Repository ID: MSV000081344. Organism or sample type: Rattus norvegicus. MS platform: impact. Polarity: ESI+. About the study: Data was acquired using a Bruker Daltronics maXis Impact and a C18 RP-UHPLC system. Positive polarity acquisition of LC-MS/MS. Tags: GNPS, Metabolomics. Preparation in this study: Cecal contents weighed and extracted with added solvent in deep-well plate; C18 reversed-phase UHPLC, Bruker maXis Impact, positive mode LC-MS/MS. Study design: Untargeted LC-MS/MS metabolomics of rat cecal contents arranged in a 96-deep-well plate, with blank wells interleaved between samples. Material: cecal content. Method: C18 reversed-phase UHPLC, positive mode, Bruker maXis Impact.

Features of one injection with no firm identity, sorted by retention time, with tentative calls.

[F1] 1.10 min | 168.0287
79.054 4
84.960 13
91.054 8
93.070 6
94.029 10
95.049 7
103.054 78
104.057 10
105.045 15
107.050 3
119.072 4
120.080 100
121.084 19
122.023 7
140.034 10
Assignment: The ion is C7H6NO4+. Some main peaks are unassigned, so the spectrum may be mixed.

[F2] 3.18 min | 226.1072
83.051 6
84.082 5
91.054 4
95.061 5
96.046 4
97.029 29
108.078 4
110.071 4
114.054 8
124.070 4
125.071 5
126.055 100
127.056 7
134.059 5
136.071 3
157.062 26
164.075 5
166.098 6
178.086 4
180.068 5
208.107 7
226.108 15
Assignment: C11H16NO4+; most likely C11H15NO4 as [M+H]+. No structure assigned. A better scan would help confirm this.
Chance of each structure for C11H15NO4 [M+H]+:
5-(3-hydroxy-2-methyl-4-oxo-1-pyridinyl)pentanoic acid, Cc1c(O)c(=O)ccn1CCCCC(=O)O (20%)
something else (80%)
Annotated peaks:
97.029 C5H5O2+
114.054 C5H8NO2+
126.055 C6H8NO2+
134.059 C8H8NO+ (loss of C3H8O3)
226.108 C11H16NO4+ (precursor)

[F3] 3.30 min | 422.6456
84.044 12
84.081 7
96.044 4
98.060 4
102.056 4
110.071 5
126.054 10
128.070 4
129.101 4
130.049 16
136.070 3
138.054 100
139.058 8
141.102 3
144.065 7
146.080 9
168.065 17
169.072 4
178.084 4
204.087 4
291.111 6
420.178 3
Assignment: Fragments with one fitting formula: 146.080 C6H12NO3+, 144.065 C6H10NO3+, 130.049 C5H8NO3+, 84.081 C5H10N+, 84.044 C4H6NO+. Formula: undetermined. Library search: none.

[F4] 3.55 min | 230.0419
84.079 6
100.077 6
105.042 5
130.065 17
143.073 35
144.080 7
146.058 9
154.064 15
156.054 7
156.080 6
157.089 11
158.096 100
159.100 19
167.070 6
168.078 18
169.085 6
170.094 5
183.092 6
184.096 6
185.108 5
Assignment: Tentative composition C10H9NNaO4+. This ion alone may not settle the call. Some main peaks are unassigned, so the spectrum may be mixed.

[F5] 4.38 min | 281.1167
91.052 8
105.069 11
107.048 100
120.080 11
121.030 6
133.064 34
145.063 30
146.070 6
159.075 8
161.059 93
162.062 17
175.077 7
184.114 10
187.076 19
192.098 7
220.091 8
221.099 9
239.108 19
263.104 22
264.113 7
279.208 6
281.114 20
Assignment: Fragments with one fitting formula: 159.075 C6H11N2O3+, 146.070 C8H8N3+, 120.080 C8H10N+, 105.069 C8H9+. Formula: undetermined. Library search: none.

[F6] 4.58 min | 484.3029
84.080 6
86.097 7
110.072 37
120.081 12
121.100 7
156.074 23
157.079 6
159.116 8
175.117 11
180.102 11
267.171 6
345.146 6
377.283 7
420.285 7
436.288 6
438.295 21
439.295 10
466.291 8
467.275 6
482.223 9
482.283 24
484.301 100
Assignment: Precursor loses NH3 to 467.275, H2O to 466.291, CH2O2 to 438.295, CH2O2 + H2O to 420.285. Fragments with one fitting formula: 159.116 C12H15+, 121.100 C9H13+, 86.097 C5H12N+, 84.080 C5H10N+. Commonly read as 86.097 (leucine or isoleucine immonium), 84.080 (lysine or pipecolate immonium), though other structures fit. Formula: undetermined. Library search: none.

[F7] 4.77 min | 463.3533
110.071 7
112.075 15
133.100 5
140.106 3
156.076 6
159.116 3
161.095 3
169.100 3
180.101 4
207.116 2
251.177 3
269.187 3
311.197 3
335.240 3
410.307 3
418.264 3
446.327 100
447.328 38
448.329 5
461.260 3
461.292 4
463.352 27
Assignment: Tentative composition C27H47N2O4+.
Annotated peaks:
112.075 C6H10NO+
133.100 C10H13+
446.327 C27H44NO4+ (loss of NH3)
463.352 C27H47N2O4+ (precursor)

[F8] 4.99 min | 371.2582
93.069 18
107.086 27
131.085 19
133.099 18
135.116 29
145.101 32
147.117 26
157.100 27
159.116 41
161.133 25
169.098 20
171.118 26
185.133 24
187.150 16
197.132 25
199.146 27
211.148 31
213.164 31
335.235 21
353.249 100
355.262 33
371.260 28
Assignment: C24H35O3+; most likely C24H38O5 as [M+H-2H2O]+. No structure assigned. Class: Steroids and steroid derivatives.
Chance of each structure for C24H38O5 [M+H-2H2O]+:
CC(CCC(=O)O)C1CCC2C3C(=CC(O)C12C)C1(C)CCC(O)CC1CC3O (12%)
CC(CCC(=O)O)C1CCC2C3C(=O)C(O)C4CC(O)CCC4(C)C3CCC12C (10%)
CC(CCC(=O)O)C1CCC2C3C(O)C=C4CC(O)CCC4(C)C3C(O)CC12C (3%)
something else (75%)
Annotated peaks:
93.069 C7H9+
131.085 C10H11+
135.116 C10H15+
145.101 C11H13+
147.117 C11H15+
159.116 C12H15+
185.133 C14H17+
197.132 C15H17+
199.146 C15H19+
211.148 C16H19+
213.164 C16H21+
335.235 C24H31O+ (loss of 2 H2O)
371.260 C24H35O3+ (precursor)

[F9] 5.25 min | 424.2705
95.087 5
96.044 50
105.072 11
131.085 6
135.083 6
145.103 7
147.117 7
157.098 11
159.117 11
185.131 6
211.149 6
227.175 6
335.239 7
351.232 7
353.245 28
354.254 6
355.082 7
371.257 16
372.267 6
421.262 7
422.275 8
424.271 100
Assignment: Fragments with one fitting formula: 159.117 C12H15+, 147.117 C11H15+, 131.085 C10H11+, 96.044 C5H6NO+. Formula: undetermined. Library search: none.

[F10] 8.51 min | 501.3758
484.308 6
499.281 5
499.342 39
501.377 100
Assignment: Tentative composition C26H54NaO7+. This ion alone may not settle the call.

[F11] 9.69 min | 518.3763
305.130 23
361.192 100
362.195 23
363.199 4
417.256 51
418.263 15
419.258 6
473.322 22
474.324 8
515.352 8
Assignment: Tentative formulas, best first: C38H48N+ 0.13. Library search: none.

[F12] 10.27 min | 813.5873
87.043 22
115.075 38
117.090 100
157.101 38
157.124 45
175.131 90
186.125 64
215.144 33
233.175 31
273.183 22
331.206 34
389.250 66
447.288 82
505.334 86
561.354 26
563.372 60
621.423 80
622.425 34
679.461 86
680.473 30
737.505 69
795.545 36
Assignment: Fragments with one fitting formula: 157.101 C12H13+, 115.075 C6H11O2+, 87.043 C4H7O2+. Formula: undetermined. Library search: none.

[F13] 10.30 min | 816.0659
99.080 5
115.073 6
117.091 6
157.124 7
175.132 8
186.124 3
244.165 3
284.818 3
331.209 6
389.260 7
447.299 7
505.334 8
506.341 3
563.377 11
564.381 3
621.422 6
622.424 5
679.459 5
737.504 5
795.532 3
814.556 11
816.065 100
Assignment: Fragments with one fitting formula: 117.091 C6H13O2+. Formula: undetermined. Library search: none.

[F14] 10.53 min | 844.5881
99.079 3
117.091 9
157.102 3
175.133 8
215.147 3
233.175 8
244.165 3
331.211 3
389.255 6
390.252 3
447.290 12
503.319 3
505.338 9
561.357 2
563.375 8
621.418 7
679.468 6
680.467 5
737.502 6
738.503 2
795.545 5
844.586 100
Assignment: Fragments with one fitting formula: 157.102 C12H13+, 117.091 C6H13O2+. Formula: undetermined. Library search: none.

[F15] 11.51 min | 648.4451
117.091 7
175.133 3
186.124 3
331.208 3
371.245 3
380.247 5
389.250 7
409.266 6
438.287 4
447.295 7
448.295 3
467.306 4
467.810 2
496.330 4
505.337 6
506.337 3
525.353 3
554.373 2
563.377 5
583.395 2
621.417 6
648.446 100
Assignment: Fragments with one fitting formula: 117.091 C6H13O2+. Formula: undetermined. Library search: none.

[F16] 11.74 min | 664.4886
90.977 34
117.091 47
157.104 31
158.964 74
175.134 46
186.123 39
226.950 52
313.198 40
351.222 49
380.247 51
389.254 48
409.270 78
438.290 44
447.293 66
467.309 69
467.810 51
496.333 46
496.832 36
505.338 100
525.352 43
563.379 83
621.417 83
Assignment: Fragments with one fitting formula: 117.091 C6H13O2+. Formula: undetermined. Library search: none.

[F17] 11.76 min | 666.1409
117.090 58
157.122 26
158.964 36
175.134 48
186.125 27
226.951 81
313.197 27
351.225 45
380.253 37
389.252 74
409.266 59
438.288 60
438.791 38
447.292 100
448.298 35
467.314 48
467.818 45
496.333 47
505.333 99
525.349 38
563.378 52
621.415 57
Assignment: Formula: undetermined. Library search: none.

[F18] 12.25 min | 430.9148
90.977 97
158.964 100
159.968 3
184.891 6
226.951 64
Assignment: Likely salt cluster ion: C6H6O12Na7+.
